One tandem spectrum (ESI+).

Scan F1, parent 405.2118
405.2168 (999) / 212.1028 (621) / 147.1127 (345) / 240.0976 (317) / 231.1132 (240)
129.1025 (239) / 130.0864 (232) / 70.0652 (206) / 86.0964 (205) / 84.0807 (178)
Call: By mass alone: 147.1127 C6H15N2O2+, 130.0864 C6H12NO2+, 129.1025 C6H13N2O+, 86.0964 C5H12N+, 84.0807 C5H10N+, 70.0652 C4H8N+. Retention 8.5 min.

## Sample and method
Organism: Homo sapiens
Preparation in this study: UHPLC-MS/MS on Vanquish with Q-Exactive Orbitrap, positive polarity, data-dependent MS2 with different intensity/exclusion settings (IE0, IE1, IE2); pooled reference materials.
Run details: method: LC-MS/MS positive, data-dependent MS2 setting IE1; material: vaginal fluid
Project: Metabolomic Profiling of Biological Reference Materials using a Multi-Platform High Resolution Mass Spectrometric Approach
